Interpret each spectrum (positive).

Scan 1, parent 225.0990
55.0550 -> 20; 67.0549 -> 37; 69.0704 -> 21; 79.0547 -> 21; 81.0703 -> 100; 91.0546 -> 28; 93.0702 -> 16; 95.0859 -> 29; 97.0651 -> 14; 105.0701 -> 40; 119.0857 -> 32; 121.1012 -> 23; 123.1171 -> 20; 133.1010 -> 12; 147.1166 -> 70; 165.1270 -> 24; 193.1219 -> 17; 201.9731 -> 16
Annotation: Small ions: 119.0857 C9H11+, 105.0701 C8H9+, 95.0859 C7H11+, 93.0702 C7H9+, 91.0546 C7H7+, 81.0703 C6H9+, 79.0547 C6H7+, 69.0704 C5H9+, 67.0549 C5H7+, 55.0550 C4H7+. Possible markers: 91.0546 (benzyl or tropylium). Retention 5.8 min.

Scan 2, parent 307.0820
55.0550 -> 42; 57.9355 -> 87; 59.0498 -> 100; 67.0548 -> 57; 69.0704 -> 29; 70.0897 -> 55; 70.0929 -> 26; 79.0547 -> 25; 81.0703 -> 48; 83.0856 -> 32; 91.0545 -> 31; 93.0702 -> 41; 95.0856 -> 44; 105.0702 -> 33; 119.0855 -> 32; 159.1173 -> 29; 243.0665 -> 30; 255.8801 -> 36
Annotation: Best ion formula, uncertain: C16H11N4O3+. The call may need more than this one scan. Retention 5.8 min.

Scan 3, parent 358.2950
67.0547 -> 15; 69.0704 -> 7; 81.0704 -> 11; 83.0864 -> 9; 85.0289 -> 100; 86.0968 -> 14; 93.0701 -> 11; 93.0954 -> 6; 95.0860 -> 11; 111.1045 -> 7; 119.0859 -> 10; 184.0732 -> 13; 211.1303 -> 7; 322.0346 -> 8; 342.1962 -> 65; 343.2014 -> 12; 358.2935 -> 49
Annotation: Best ion formula, uncertain: C20H40NO4+. Retention 5.8 min.
Peak formulas, by exact mass: 67.0547: C5H7+ | 69.0704: C5H9+ | 81.0704: C6H9+ | 83.0864: C6H11+ | 85.0289: C4H5O2+ | 86.0968: C5H12N+ | 93.0701: C7H9+ | 95.0860: C7H11+ | 119.0859: C9H11+ | 358.2935: C20H40NO4+ precursor

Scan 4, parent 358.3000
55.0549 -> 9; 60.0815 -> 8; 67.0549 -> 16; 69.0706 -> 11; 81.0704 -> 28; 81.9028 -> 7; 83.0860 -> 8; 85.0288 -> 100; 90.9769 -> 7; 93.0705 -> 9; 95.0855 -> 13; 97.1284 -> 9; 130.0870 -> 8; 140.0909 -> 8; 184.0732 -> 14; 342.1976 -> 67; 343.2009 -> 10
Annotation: Small ions: 93.0705 C7H9+, 85.0288 C4H5O2+, 83.0860 C6H11+, 81.0704 C6H9+, 69.0706 C5H9+, 67.0549 C5H7+, 60.0815 C3H10N+, 55.0549 C4H7+. Possible markers: 85.0288 (the acylcarnitine marker). Retention 5.8 min.

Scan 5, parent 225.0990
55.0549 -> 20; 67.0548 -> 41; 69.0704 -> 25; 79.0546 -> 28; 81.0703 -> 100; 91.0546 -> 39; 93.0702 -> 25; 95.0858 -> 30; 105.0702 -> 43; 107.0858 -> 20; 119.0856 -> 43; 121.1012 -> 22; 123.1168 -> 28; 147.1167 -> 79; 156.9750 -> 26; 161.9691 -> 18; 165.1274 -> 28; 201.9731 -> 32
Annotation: Small ions: 119.0856 C9H11+, 107.0858 C8H11+, 105.0702 C8H9+, 95.0858 C7H11+, 93.0702 C7H9+, 91.0546 C7H7+, 81.0703 C6H9+, 79.0546 C6H7+, 69.0704 C5H9+, 67.0548 C5H7+, 55.0549 C4H7+. Possible markers: 91.0546 (benzyl or tropylium). Retention 5.8 min.

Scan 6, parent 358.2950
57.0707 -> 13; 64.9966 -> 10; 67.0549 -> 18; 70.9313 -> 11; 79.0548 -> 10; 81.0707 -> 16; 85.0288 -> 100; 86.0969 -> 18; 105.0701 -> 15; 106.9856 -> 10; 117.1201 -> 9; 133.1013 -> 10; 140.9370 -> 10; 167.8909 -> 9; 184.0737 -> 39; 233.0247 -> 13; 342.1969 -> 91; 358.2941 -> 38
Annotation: Small ions: 133.1013 C10H13+, 105.0701 C8H9+, 86.0969 C5H12N+, 85.0288 C4H5O2+, 81.0707 C6H9+, 79.0548 C6H7+, 67.0549 C5H7+, 57.0707 C4H9+. Retention 5.8 min.

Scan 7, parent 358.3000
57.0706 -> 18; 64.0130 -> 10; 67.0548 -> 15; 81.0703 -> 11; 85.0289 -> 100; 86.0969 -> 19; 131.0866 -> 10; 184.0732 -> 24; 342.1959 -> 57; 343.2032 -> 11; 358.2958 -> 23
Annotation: Small ions: 131.0866 C10H11+, 86.0969 C5H12N+, 85.0289 C4H5O2+, 81.0703 C6H9+, 67.0548 C5H7+, 57.0706 C4H9+. Retention 5.8 min.

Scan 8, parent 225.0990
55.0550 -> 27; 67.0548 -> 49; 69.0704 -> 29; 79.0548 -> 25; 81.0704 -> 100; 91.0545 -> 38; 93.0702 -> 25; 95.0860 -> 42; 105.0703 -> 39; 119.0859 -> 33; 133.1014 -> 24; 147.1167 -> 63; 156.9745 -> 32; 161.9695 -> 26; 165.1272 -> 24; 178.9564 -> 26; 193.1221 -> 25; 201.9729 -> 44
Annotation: Small ions: 133.1014 C10H13+, 119.0859 C9H11+, 105.0703 C8H9+, 95.0860 C7H11+, 93.0702 C7H9+, 91.0545 C7H7+, 81.0704 C6H9+, 79.0548 C6H7+, 69.0704 C5H9+, 67.0548 C5H7+, 55.0550 C4H7+. Possible markers: 91.0545 (benzyl or tropylium). Retention 5.9 min.

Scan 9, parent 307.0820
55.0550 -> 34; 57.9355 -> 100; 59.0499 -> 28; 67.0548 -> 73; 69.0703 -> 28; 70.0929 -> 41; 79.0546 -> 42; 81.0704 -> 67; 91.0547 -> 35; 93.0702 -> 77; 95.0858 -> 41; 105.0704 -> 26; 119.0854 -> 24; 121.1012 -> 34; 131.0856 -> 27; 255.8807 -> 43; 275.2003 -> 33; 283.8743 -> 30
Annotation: Best ion formula, uncertain: C16H11N4O3+. The call may need more than this one scan. Retention 5.9 min.

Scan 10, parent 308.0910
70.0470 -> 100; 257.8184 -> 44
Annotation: Best ion formula, uncertain: C16H15NNaO4+. This ion alone may not settle the call. Retention 5.9 min.

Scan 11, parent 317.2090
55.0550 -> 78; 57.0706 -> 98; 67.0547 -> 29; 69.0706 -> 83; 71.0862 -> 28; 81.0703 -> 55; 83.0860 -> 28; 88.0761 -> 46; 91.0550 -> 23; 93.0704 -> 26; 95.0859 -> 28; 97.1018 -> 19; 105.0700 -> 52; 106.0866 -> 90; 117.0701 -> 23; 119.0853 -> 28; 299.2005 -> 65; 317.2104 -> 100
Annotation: Formula candidates: C15H29N2O5+ (94% of fragment height). Mass differences fit H2O to 299.2005. Small ions: 117.0701 C9H9+, 106.0866 C4H12NO2+, 105.0700 C8H9+, 97.1018 C7H13+, 95.0859 C7H11+, 93.0704 C7H9+, 91.0550 C7H7+, 88.0761 C4H10NO+, 83.0860 C6H11+, 81.0703 C6H9+, 71.0862 C5H11+, 69.0706 C5H9+, 67.0547 C5H7+, 57.0706 C4H9+, 55.0550 C4H7+. Possible markers: 91.0550 (benzyl or tropylium). Retention 5.9 min.

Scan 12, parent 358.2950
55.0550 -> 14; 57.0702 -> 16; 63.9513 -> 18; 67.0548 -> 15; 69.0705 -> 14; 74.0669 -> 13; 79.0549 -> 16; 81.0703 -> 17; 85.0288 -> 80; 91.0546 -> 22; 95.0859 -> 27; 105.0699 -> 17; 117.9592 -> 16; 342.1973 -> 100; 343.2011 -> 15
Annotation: Composition C20H40NO4+; not identified further. Likely class: Fatty Acyls. This scan alone may not settle the call. Retention 5.9 min.
Peak formulas, by exact mass: 55.0550: C4H7+ | 57.0702: C4H9+ | 67.0548: C5H7+ | 69.0705: C5H9+ | 79.0549: C6H7+ | 81.0703: C6H9+ | 85.0288: C4H5O2+ | 91.0546: C7H7+ | 95.0859: C7H11+ | 105.0699: C8H9+

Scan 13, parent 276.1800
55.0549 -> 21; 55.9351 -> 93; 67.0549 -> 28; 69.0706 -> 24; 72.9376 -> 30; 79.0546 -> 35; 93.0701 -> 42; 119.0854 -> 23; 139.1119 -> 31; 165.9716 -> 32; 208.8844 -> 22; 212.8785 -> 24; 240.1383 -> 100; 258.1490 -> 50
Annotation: Best ion formula, uncertain: C13H26NO5+. This scan alone may not settle the call. Retention 5.9 min.
Peak formulas, by exact mass: 55.0549: C4H7+ | 67.0549: C5H7+ | 69.0706: C5H9+ | 79.0546: C6H7+ | 93.0701: C7H9+ | 119.0854: C9H11+ | 139.1119: C9H15O+

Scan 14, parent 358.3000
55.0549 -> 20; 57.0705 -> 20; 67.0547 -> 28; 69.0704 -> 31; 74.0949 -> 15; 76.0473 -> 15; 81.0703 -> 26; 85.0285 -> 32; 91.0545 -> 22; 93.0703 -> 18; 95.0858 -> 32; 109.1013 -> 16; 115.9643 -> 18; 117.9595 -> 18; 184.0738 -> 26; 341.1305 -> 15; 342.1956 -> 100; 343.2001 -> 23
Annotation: Small ions: 109.1013 C8H13+, 95.0858 C7H11+, 93.0703 C7H9+, 91.0545 C7H7+, 85.0285 C4H5O2+, 81.0703 C6H9+, 69.0704 C5H9+, 67.0547 C5H7+, 57.0705 C4H9+, 55.0549 C4H7+. Possible markers: 91.0545 (benzyl or tropylium). Retention 5.9 min.

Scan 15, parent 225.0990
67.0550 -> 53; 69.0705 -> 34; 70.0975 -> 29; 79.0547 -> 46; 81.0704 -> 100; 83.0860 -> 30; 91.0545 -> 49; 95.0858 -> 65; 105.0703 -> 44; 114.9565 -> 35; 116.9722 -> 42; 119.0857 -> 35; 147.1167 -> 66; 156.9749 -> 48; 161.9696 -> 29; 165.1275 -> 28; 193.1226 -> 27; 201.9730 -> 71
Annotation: Small ions: 119.0857 C9H11+, 105.0703 C8H9+, 95.0858 C7H11+, 91.0545 C7H7+, 83.0860 C6H11+, 81.0704 C6H9+, 79.0547 C6H7+, 69.0705 C5H9+, 67.0550 C5H7+. Possible markers: 91.0545 (benzyl or tropylium). Retention 5.9 min.

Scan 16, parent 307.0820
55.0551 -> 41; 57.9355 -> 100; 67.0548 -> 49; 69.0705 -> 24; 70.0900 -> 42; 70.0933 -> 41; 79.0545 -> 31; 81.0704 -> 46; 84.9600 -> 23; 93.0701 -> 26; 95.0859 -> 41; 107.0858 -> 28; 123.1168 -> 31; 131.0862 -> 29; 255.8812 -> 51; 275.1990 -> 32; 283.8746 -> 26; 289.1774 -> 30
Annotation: Small ions: 131.0862 C10H11+, 107.0858 C8H11+, 95.0859 C7H11+, 93.0701 C7H9+, 81.0704 C6H9+, 79.0545 C6H7+, 69.0705 C5H9+, 67.0548 C5H7+, 55.0551 C4H7+. Retention 5.9 min.

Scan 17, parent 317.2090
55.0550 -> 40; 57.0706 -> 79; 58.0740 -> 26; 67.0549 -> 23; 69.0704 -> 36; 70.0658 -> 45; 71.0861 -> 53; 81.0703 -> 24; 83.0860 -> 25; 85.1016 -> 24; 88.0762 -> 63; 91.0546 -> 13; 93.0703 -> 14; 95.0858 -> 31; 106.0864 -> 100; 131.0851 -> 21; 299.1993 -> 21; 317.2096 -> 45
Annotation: Formula candidates: C15H29N2O5+ (92% of fragment height). Top candidate: [M+H]+ of C15H28N2O5. Assuming C15H29N2O5+: main product ions: 299.1993 C15H27N2O4+, 131.0851 C10H11+, 106.0864 C4H12NO2+, 95.0858 C7H11+, 93.0703 C7H9+, 91.0546 C7H7+, 88.0762 C4H10NO+, 85.1016 C6H13+, 83.0860 C6H11+, 81.0703 C6H9+, 71.0861 C5H11+, 70.0658 C4H8N+, 69.0704 C5H9+, 67.0549 C5H7+, 57.0706 C4H9+, 55.0550 C4H7+. Mass differences fit H2O to 299.1993. Retention 5.9 min.

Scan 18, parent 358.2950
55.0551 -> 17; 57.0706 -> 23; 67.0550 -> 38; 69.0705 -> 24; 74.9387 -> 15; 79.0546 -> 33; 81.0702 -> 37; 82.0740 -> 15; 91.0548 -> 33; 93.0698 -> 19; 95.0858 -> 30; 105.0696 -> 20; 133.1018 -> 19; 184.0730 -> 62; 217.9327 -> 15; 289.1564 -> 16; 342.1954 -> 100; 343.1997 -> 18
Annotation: Small ions: 133.1018 C10H13+, 95.0858 C7H11+, 91.0548 C7H7+, 81.0702 C6H9+, 79.0546 C6H7+, 69.0705 C5H9+, 67.0550 C5H7+, 57.0706 C4H9+, 55.0551 C4H7+. Possible markers: 91.0548 (benzyl or tropylium). Retention 5.9 min.

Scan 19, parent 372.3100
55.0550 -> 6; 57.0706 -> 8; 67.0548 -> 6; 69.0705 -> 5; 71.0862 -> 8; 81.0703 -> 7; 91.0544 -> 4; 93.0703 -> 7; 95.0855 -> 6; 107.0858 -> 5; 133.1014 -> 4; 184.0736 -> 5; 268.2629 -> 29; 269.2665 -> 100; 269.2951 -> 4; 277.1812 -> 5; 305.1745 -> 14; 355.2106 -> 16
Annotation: Best ion formula, uncertain: C21H42NO4+. This scan alone may not settle the call. Retention 5.9 min.

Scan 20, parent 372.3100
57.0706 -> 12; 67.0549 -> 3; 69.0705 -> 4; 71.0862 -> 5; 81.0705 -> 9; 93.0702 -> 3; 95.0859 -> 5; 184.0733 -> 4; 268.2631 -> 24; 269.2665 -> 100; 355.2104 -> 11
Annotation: Best ion formula, uncertain: C21H42NO4+. This scan alone may not settle the call. Retention 5.9 min.

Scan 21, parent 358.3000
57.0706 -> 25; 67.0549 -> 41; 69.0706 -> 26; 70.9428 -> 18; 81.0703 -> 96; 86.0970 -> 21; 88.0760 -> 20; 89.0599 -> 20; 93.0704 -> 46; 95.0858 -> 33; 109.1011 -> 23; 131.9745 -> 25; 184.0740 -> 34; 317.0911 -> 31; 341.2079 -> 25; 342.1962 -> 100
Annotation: Small ions: 95.0858 C7H11+, 93.0704 C7H9+, 89.0599 C4H9O2+, 88.0760 C4H10NO+, 86.0970 C5H12N+, 81.0703 C6H9+, 69.0706 C5H9+, 67.0549 C5H7+, 57.0706 C4H9+. Possible markers: 89.0599 (polyethylene glycol unit). Retention 5.9 min.

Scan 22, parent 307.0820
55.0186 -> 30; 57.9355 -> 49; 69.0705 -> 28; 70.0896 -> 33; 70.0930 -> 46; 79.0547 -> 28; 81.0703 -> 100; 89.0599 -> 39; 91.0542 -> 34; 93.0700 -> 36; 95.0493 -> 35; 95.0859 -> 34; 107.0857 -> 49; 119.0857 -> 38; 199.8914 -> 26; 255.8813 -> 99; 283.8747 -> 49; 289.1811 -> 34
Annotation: Best ion formula, uncertain: C16H11N4O3+. The call may need more than this one scan. Retention 5.9 min.

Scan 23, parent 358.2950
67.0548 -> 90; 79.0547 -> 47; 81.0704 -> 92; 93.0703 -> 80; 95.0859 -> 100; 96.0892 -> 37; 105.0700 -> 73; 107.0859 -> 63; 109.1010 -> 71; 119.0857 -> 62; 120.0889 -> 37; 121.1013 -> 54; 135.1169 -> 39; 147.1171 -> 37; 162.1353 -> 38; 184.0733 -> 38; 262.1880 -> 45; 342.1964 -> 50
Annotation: Formula candidates: C20H40NO4+ (74% of fragment height). Small ions: 147.1171 C11H15+, 121.1013 C9H13+, 119.0857 C9H11+, 107.0859 C8H11+, 105.0700 C8H9+, 95.0859 C7H11+, 93.0703 C7H9+, 81.0704 C6H9+, 79.0547 C6H7+, 67.0548 C5H7+. Retention 5.9 min.

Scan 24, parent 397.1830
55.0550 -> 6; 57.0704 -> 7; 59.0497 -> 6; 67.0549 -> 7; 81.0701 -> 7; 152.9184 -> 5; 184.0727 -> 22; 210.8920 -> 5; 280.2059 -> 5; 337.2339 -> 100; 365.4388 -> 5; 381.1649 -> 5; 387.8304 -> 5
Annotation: Composition C18H30NaO8+; not identified further. This scan alone may not settle the call. Retention 5.9 min.

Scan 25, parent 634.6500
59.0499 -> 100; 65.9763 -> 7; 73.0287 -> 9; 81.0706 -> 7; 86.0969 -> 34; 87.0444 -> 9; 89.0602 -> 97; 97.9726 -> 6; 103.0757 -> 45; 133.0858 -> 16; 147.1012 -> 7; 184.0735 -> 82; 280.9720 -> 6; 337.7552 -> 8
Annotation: Small ions: 89.0602 C4H9O2+, 87.0444 C4H7O2+, 86.0969 C5H12N+, 81.0706 C6H9+, 73.0287 C3H5O2+, 59.0499 C3H7O+. Possible markers: 89.0602 (polyethylene glycol unit). Retention 5.9 min.

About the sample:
Organism or sample type: Papio
Acquired on: Q Exactive
Preparation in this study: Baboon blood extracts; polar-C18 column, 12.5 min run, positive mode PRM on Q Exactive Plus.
Material: blood
Method: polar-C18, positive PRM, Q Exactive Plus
Study: Massive UTEP BB Pos PRM 04192019
MassIVE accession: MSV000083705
